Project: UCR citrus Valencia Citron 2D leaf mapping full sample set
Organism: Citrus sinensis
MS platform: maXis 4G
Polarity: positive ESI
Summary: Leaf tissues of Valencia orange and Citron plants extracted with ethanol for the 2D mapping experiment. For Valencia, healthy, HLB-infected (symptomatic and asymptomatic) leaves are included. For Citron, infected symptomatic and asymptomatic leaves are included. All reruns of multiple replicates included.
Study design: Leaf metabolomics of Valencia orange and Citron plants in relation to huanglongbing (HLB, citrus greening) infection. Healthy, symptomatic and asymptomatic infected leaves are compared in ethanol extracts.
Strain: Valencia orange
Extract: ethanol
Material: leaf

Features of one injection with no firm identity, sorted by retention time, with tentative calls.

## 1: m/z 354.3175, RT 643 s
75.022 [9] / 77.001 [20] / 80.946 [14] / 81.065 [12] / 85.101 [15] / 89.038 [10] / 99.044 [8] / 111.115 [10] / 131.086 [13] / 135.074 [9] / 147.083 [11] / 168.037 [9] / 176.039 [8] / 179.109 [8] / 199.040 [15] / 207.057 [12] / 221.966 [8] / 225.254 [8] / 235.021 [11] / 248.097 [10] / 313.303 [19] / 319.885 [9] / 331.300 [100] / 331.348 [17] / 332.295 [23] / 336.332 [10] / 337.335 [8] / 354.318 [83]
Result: Unassigned.

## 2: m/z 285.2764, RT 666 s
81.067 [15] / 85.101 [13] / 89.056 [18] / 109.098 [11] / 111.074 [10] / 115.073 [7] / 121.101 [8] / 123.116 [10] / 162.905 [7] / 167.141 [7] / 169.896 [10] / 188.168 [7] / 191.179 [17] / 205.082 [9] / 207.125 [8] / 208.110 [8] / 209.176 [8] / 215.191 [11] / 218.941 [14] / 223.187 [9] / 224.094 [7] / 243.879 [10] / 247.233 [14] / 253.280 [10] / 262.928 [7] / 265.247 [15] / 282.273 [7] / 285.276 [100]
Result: Ion formula C18H37O2+; adduct and structure open. This scan alone may not settle the call. Some main peaks are unassigned, so the spectrum may be mixed.

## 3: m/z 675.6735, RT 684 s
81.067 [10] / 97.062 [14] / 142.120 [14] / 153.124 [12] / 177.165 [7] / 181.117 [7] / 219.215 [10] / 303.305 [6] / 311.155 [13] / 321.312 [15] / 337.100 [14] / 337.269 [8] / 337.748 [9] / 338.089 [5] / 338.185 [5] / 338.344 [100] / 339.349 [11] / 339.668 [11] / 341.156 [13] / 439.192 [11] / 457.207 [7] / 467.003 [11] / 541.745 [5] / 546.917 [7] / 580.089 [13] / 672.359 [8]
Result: Best ion formula, uncertain: C44H87N2O2+. Another ion of the same compound would help confirm this.

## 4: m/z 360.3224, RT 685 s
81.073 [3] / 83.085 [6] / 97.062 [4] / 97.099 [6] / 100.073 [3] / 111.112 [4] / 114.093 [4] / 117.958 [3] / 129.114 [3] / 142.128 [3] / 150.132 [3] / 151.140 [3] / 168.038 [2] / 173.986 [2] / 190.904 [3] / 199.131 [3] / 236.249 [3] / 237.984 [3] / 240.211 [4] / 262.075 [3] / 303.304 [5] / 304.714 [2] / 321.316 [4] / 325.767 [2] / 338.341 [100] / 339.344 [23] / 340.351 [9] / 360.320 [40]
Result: Ion formula C22H43NNaO+; adduct and structure open. Another ion of the same compound would help confirm this. Some main peaks are unassigned, so the spectrum may be mixed.

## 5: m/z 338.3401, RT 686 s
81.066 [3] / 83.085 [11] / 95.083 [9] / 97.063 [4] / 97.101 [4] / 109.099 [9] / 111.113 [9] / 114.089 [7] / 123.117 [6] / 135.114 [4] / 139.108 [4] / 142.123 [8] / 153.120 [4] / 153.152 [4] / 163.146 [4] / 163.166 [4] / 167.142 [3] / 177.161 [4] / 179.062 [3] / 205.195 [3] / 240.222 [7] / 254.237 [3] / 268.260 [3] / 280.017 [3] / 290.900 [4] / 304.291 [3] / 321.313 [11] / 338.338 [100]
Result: Ion C22H44NO+, likely [M+H]+ of C22H43NO; structure open.

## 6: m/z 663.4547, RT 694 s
147.114 [12] / 168.993 [7] / 175.017 [11] / 193.070 [9] / 217.938 [12] / 233.040 [8] / 290.138 [8] / 301.042 [8] / 327.075 [54] C18H16O4P+ / 383.150 [37] / 384.145 [10] / 439.205 [45] C26H32O4P+ / 440.239 [8] / 445.327 [8] / 495.265 [100] C30H40O4P+ (C12H24 lost) / 496.285 [27] / 497.271 [10] / 502.866 [8] / 524.821 [7] / 544.900 [10] / 551.335 [47] / 552.334 [9] / 576.741 [12] / 590.737 [9] / 607.397 [36] / 608.985 [9] / 661.448 [9] / 663.458 [45] C42H64O4P+ (precursor)
Result: Likely Tris(2,4-di-tert-butylphenyl)phosphate, CC(C)(C)c1ccc(OP(=O)(Oc2ccc(C(C)(C)C)cc2C(C)(C)C)Oc2ccc(C(C)(C)C)cc2C(C)(C)C)c(C(C)(C)C)c1 (C42H63O4P, [M+H]+). Likely class: Organic phosphoric acids and derivatives. This scan alone may not settle the call.
Structure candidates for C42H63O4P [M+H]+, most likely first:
Tris(2,4-di-tert-butylphenyl)phosphate, CC(C)(C)c1ccc(OP(=O)(Oc2ccc(C(C)(C)C)cc2C(C)(C)C)Oc2ccc(C(C)(C)C)cc2C(C)(C)C)c(C(C)(C)C)c1 77%
tris(3,5-ditert-butylphenyl) phosphate, CC(C)(C)c1cc(OP(=O)(Oc2cc(C(C)(C)C)cc(C(C)(C)C)c2)Oc2cc(C(C)(C)C)cc(C(C)(C)C)c2)cc(C(C)(C)C)c1 3%
something else 20%

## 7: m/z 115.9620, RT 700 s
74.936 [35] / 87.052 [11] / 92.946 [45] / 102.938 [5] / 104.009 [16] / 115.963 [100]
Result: Likely inorganic or metal-containing ion. This scan alone may not settle the call.

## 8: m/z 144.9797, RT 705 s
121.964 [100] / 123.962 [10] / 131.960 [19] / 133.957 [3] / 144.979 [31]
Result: Likely inorganic or metal-containing ion. This scan alone may not settle the call.

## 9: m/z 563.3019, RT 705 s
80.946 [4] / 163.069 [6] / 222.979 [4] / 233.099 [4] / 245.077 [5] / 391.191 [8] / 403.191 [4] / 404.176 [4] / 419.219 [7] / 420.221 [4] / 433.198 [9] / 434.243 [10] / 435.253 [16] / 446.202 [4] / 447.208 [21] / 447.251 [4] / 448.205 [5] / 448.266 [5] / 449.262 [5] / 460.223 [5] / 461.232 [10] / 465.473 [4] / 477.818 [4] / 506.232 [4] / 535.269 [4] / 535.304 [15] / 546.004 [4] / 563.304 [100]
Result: Mass differences fit CO to 535.304, C2H4 to 535.269.

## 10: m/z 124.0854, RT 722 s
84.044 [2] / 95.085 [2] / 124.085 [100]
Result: Best ion formula, uncertain: C4H11N3Na+. This scan alone may not settle the call.

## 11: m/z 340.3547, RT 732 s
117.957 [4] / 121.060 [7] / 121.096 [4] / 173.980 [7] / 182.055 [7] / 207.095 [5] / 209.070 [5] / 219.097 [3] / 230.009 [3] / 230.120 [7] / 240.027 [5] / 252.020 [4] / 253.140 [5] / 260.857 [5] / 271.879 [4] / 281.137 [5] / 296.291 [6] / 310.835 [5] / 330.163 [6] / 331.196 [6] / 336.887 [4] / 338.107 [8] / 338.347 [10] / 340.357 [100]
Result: Best ion formula, uncertain: C22H46NO+. This scan alone may not settle the call.

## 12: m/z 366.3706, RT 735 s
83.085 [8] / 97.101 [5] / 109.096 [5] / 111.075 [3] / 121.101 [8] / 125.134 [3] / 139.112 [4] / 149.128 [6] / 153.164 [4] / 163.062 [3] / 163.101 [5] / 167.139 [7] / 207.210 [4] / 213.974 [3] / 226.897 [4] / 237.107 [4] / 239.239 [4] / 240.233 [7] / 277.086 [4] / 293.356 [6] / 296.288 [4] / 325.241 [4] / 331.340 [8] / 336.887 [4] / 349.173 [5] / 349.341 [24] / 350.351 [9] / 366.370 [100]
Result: Ion formula C24H48NO+; adduct and structure open. This scan alone may not settle the call.

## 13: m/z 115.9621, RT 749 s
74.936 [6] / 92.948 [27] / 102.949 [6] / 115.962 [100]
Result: Likely inorganic or metal-containing ion. This scan alone may not settle the call.

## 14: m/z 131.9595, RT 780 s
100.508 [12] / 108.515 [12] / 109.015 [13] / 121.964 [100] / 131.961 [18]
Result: Likely inorganic or metal-containing ion. This scan alone may not settle the call.

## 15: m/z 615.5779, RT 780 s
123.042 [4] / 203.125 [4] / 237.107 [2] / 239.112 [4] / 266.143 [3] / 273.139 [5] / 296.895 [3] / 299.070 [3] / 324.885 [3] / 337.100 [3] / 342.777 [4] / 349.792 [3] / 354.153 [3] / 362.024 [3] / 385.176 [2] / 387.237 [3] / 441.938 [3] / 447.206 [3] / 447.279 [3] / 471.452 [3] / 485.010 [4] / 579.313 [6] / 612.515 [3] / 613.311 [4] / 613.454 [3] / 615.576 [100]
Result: Ion formula C38H76N2NaO2+; adduct and structure open. Another ion of the same compound would help confirm this.

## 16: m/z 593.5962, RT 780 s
185.056 [3] / 208.910 [3] / 237.988 [7] / 241.144 [5] / 248.904 [4] / 251.120 [3] / 272.908 [5] / 295.118 [4] / 309.324 [21] C20H41N2+ / 309.368 [5] / 310.309 [100] C20H40NO+ / 311.286 [3] / 311.314 [22] / 327.333 [12] / 328.343 [4] / 363.289 [7] / 373.164 [4] / 425.294 [5] / 509.732 [4] / 523.959 [3] / 530.429 [2] / 533.250 [4] / 573.183 [3] / 575.572 [3] / 589.984 [2] / 590.408 [4] / 591.826 [3] / 593.596 [33] C38H77N2O2+ (precursor)
Result: Best ion formula, uncertain: C38H77N2O2+. This scan alone may not settle the call.
Structure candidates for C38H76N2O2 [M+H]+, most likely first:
CCCCCCCCCCCCCCCCCC(=O)NCCNC(=O)CCCCCCCCCCCCCCCCC 32%
CC(C)CCCCCCCCCCCCCCC(=O)NCCNC(=O)CCCCCCCCCCCCCCC(C)C 4%
something else 64%

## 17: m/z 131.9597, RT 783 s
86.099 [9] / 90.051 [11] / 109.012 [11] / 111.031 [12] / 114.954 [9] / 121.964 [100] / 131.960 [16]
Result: Likely inorganic or metal-containing ion. This scan alone may not settle the call.

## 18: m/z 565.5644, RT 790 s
281.292 [12] C18H37N2+ / 282.277 [38] C18H36NO+ / 283.280 [6] / 299.304 [14] C18H39N2O+ / 300.308 [2] / 309.327 [11] C20H41N2+ / 310.138 [1] / 310.309 [38] C20H40NO+ / 311.313 [6] / 312.324 [1] / 327.280 [1] / 327.334 [14] C20H43N2O+ / 328.308 [1] / 328.335 [3] / 547.552 [2] C36H71N2O+ (H2O lost) / 548.545 [1] / 549.569 [1] / 565.565 [100] C36H73N2O2+ (precursor)
Result: Likely N-[2-(hexadecanoylamino)ethyl]octadecanamide, CCCCCCCCCCCCCCCCCC(=O)NCCNC(=O)CCCCCCCCCCCCCCC or a close isomer (C36H72N2O2, [M+H]+). Likely class: Fatty Acyls.
Structure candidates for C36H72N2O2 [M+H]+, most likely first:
N-[2-(hexadecanoylamino)ethyl]octadecanamide, CCCCCCCCCCCCCCCCCC(=O)NCCNC(=O)CCCCCCCCCCCCCCC 73%
something else 27%

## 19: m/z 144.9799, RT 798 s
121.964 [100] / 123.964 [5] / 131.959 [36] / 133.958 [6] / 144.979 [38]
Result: Likely inorganic or metal-containing ion. This scan alone may not settle the call.
